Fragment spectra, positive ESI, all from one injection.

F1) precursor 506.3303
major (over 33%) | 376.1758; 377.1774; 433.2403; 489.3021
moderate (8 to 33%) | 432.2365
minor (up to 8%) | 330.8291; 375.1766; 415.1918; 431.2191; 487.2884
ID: Mass differences fit NH3 to 489.3021. Eluted at 11.6 min.

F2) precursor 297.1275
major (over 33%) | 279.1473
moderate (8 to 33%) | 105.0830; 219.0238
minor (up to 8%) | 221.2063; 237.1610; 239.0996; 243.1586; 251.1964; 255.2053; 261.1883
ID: The ion is C22H17O+. This scan alone may not settle the call. Some main peaks are unassigned, so the spectrum may be mixed. Eluted at 8.9 min.

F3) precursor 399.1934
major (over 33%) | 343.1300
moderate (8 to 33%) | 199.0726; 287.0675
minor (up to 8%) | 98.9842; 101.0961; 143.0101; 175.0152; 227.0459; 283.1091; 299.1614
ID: Mass differences fit C4H8 to 343.1300. Tentative formulas, best first: C20H32O6P+ 0.48. Eluted at 10.8 min.

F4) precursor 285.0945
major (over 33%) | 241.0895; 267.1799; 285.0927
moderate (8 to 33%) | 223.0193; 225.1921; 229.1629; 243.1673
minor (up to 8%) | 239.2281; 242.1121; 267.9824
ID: No confident match or formula. Eluted at 9.2 min.

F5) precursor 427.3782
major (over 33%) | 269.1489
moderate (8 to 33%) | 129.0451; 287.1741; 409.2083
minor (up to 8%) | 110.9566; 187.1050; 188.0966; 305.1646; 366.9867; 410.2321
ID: The ion is C26H51O4+. This scan alone may not settle the call. Some main peaks are unassigned, so the spectrum may be mixed. Eluted at 9.1 min.

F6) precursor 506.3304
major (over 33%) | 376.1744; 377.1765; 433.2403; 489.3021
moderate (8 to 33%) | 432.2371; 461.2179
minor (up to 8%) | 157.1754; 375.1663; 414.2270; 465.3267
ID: Mass differences fit NH3 to 489.3021. Tentative formulas, best first: C29H48NO4S+ 0.45; C23H49NNaO9+ 0.10. Eluted at 10.6 min.

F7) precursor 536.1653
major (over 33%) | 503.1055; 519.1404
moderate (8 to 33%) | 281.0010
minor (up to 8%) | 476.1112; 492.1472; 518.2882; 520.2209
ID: Likely siloxane background ion. This scan alone may not settle the call. Estimated probability 0.93. Eluted at 9.7 min.

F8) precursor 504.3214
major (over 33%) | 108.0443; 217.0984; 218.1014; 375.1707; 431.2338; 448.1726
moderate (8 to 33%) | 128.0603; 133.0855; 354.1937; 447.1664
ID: Ion formula probably C29H47NO4P+. Estimated probability 0.65. Eluted at 10.0 min.
Peak assignments: 217.0984: C10H18O3P+; 354.1937: C19H31O4P+•; 375.1707: C21H28O4P+; 431.2338: C25H36O4P+ loss of C4H11N

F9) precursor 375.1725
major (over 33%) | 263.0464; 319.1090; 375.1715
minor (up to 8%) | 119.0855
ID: Ion formula probably C21H28O4P+. Estimated probability 0.58. Eluted at 10.4 min.
Peak assignments: 263.0464: C13H12O4P+; 319.1090: C17H20O4P+ loss of C4H8; 375.1715: precursor

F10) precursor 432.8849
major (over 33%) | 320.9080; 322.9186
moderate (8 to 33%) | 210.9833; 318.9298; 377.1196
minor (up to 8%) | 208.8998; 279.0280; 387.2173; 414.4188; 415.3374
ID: Likely inorganic or metal-containing ion. Estimated probability 0.80. Eluted at 9.0 min.

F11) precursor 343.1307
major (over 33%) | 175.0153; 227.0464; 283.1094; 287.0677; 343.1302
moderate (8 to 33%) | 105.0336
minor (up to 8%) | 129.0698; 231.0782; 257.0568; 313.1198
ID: Mass differences fit C4H8 to 287.0677, C2H4O2 to 283.1094. Tentative formulas, best first: C16H24O6P+ 0.53; C21H20NaO3+ 0.14. Top candidate: [M+H]+ of C16H23O6P. Under C16H24O6P+: fragment formulas: 313.1198 C15H22O5P+, 287.0677 C12H16O6P+, 283.1094 C14H20O4P+, 257.0568 C11H14O5P+, 231.0782 C10H16O4P+, 227.0464 C10H12O4P+, 175.0153 C6H8O4P+, 129.0698 C10H9+, 105.0336 C7H5O+. Eluted at 10.7 min.

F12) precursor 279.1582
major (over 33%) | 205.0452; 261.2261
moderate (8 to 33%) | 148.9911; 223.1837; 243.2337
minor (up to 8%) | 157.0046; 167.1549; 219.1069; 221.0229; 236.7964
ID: The ion is C16H23O4+. This scan alone may not settle the call. Some main peaks are unassigned, so the spectrum may be mixed. Eluted at 10.0 min.

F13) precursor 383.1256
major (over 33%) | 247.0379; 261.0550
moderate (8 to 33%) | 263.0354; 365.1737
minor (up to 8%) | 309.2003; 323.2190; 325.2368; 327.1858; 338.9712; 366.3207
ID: Ion formula probably C23H20NaO4+. This scan alone may not settle the call. Estimated probability 0.73. Eluted at 9.1 min.
Peak assignments: 261.0550: C17H9O3+

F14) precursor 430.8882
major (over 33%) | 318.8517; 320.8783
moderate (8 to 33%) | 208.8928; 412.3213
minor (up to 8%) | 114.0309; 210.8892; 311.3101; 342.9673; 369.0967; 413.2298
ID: Likely inorganic or metal-containing ion. This scan alone may not settle the call. Estimated probability 0.78. Eluted at 8.8 min.

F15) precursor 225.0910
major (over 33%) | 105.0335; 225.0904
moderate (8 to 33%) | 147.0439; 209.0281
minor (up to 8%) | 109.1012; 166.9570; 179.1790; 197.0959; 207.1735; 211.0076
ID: Ion formula probably C15H13O2+. This spectrum alone may not be enough to confirm it. Estimated probability 0.62. Eluted at 9.5 min.
Structure candidates for C15H12O2 [M+H]+, most likely first: 0.21 Dibenzoylmethane, O=C(CC(=O)c1ccccc1)c1ccccc1; 0.79 something else
Peak assignments: 105.0335: C7H5O+; 147.0439: C9H7O2+ loss of C6H6; 197.0959: C14H13O+ loss of CO; 225.0904: precursor

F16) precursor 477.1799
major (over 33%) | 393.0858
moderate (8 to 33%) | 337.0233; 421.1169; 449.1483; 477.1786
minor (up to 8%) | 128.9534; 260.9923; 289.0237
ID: Mass differences fit C2H4 to 449.1483, C4H8 to 421.1169. Tentative formulas, best first: C21H33O10S+ 0.47. Eluted at 9.2 min.

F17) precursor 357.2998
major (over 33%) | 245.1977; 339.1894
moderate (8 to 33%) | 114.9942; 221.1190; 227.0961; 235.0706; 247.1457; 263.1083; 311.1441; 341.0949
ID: The ion is C21H41O4+. This scan alone may not settle the call. Some main peaks are unassigned, so the spectrum may be mixed. Eluted at 9.3 min.

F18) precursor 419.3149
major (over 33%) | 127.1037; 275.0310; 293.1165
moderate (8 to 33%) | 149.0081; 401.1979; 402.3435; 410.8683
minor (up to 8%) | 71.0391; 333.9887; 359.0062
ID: Ion formula probably C26H43O4+. This scan alone may not settle the call. Some main peaks are unassigned, so the spectrum may be mixed. Eluted at 10.2 min.

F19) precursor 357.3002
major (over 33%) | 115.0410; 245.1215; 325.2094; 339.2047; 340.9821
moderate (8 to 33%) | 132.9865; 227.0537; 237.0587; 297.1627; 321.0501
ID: The ion is C21H41O4+. This scan alone may not settle the call. Eluted at 10.5 min.

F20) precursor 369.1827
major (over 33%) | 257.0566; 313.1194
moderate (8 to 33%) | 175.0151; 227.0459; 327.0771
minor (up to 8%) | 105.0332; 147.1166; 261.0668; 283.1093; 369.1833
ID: Ion formula probably C21H25N2O4+. Estimated probability 0.73. Eluted at 9.2 min.
Peak assignments: 227.0459: C12H7N2O3+; 257.0566: C13H9N2O4+; 313.1194: C17H17N2O4+ loss of C4H8; 369.1833: precursor

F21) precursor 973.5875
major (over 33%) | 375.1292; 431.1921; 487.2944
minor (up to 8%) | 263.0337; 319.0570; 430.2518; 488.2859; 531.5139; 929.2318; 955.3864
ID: Ion formula probably C58H87O8P2+. This scan alone may not settle the call. Estimated probability 0.82. Eluted at 10.7 min.

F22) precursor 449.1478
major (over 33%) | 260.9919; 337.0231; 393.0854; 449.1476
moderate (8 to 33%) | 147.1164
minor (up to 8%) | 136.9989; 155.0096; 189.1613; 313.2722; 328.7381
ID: Mass differences fit C4H8 to 393.0854. Tentative formulas, best first: C21H26N2O7P+ 0.56. Top candidate: [M+H]+ of C21H25N2O7P. Under C21H26N2O7P+: fragment formulas: 393.0854 C17H18N2O7P+, 337.0231 C13H10N2O7P+, 260.9919 C7H6N2O7P+, 147.1164 C11H15+. Eluted at 10.1 min.

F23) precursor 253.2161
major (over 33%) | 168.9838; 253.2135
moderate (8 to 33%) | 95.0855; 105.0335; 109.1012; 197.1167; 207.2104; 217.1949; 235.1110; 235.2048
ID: Mass differences fit H2O to 235.2048, 2 H2O to 217.1949, CH2O2 to 207.2104. Fragments with one fitting formula: 109.1012 C8H13+, 95.0855 C7H11+. Eluted at 9.4 min.

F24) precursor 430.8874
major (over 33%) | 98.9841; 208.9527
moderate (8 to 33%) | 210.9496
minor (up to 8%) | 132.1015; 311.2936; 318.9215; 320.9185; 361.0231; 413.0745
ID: Likely inorganic or metal-containing ion. Estimated probability 0.80. Eluted at 9.8 min.

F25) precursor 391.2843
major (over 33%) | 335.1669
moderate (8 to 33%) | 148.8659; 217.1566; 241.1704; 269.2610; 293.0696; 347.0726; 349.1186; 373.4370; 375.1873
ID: Ion formula probably C24H39O4+. This scan alone may not settle the call. Eluted at 11.6 min.

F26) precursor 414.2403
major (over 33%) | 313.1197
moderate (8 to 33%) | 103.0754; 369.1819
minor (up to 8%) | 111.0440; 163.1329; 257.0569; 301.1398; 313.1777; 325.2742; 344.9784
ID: Mass differences fit C2H7N to 369.1819. Fragments with one fitting formula: 103.0754 C5H11O2+. Tentative formulas, best first: C21H37NO5P+ 0.30. Eluted at 9.4 min.

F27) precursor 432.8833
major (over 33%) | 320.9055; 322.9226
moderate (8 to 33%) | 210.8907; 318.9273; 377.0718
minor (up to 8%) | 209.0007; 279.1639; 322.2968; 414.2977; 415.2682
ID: Likely inorganic or metal-containing ion. This scan alone may not settle the call. Estimated probability 0.51. Eluted at 10.0 min.

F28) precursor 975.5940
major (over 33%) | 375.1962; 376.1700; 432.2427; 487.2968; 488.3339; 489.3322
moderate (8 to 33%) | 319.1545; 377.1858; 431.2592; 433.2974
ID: Ion formula probably C58H87O8P2+. What was isolated is the M+2 isotope of that ion. Estimated probability 0.54. Eluted at 10.8 min.

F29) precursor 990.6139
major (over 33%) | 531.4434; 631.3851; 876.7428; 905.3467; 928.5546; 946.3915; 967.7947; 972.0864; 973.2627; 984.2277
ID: Ion formula probably C58H90NO8P2+. This ion alone may not settle the call. Some main peaks are unassigned, so the spectrum may be mixed. Eluted at 10.9 min.

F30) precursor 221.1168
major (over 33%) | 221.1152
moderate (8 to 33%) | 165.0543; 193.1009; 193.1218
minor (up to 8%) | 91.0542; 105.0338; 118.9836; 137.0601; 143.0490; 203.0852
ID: C13H17O3+; most likely C13H16O3 as [M+H]+. No structure assigned. Estimated probability 0.71. Eluted at 9.9 min.
Structure candidates for C13H16O3 [M+H]+, most likely first: 0.24 8-methoxy-2,2-dimethyl-3,4-dihydrochromene-6-carbaldehyde, COc1cc(C=O)cc2c1OC(C)(C)CC2; 0.76 something else
Peak assignments: 91.0542: C7H7+; 105.0338: C7H5O+; 137.0601: C8H9O2+ loss of C5H8O; 143.0490: C10H7O+ loss of C3H10O2; 165.0543: C9H9O3+ loss of C4H8; 193.1218: C12H17O2+ loss of CO; 221.1152: precursor

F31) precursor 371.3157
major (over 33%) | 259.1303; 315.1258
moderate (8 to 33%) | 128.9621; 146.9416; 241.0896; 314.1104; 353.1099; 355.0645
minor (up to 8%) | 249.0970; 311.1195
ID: Ion formula probably C22H43O4+. This scan alone may not settle the call. Some main peaks are unassigned, so the spectrum may be mixed. Eluted at 9.5 min.

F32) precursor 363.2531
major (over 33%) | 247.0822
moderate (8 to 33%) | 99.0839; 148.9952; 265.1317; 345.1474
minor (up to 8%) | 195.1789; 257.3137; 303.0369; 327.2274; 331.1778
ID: Ion formula probably C22H35O4+. This scan alone may not settle the call. Some main peaks are unassigned, so the spectrum may be mixed. Eluted at 9.1 min.

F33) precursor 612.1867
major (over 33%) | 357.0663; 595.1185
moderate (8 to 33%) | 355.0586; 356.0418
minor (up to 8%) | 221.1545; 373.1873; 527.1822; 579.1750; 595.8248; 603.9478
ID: Likely siloxane background ion. This scan alone may not settle the call. Estimated probability 0.93. Eluted at 9.8 min.

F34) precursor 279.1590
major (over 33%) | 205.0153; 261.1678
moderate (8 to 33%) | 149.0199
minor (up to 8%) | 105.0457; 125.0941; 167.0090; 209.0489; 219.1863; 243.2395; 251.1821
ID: The ion is C16H23O4+. This scan alone may not settle the call. Some main peaks are unassigned, so the spectrum may be mixed. Eluted at 8.9 min.

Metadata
Organism or sample type: Homo sapiens
Instrument: LTQ Orbitrap Velos
Sample: extract: MPLEx chloroform/methanol, organic phase (lipids); treatment: pandemic H1N1 influenza virus (Cal04); method: lipidomics LC-MS/MS, positive mode, C18 column, LTQ Orbitrap Velos; material: cultured lung cells, lipid extract; strain: Calu-3; time: 36 h
Study: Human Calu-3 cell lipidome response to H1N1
